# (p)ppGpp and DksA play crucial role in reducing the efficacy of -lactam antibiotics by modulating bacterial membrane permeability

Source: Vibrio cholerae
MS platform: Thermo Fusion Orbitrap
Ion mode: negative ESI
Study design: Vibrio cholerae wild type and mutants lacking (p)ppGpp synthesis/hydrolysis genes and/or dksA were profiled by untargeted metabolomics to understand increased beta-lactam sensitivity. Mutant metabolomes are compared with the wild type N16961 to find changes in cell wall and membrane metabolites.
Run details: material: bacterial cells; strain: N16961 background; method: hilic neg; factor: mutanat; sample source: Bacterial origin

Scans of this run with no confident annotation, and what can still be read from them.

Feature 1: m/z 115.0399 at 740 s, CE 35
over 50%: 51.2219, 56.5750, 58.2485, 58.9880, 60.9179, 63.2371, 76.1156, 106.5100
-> Ion formula probably C5H7O3-. This scan alone may not settle the call. Much of the strong signal is not assigned to this ion. The spectrum may be mixed.

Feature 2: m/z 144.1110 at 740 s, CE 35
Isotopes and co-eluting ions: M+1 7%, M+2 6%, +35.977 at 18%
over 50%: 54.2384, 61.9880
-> Ion formula probably C8H15O2-. What was isolated is the M+1 isotope of that ion.

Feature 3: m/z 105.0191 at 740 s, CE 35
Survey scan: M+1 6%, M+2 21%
over 50%: 59.0135 [C2H3O2- (loss of CH2O2)]
-> Ion formula probably C3H5O4-.

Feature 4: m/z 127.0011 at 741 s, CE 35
over 50%: 59.0135 [C2H3O2- (loss of CHNaO2)] | 15 to 50%: 69.7335 | up to 15%: 57.7598, 58.3773, 93.7652, 100.7623, 108.4504, 116.8756
-> Likely formula C3H6O4 ([M+Na-2H]-, ion C3H4NaO4-). This ion alone may not settle the call.

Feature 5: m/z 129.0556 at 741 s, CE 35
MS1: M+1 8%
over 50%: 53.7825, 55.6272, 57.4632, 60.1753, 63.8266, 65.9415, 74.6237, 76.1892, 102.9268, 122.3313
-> Ion formula probably C6H9O3-. This scan alone may not settle the call. Much of the strong signal is not assigned to this ion.

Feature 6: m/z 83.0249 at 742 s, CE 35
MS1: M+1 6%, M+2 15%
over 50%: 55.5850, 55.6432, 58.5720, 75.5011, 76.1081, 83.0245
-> Ion formula probably C3H3N2O-. This scan alone may not settle the call. Much of the strong signal is not assigned to this ion.

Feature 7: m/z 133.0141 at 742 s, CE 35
over 50%: 59.0135 [C2H3O2- (loss of C2H2O3)] | 15 to 50%: 62.7043, 64.6453, 69.2223, 71.0134 [C3H3O2- (loss of CH2O3)], 72.2822
-> Ion formula probably C4H5O5-. The spectrum may be mixed.

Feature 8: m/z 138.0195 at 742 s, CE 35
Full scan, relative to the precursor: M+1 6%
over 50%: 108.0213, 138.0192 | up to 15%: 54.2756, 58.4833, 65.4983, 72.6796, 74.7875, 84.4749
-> Composition C6H4NO3-; not identified further. This scan alone may not settle the call.
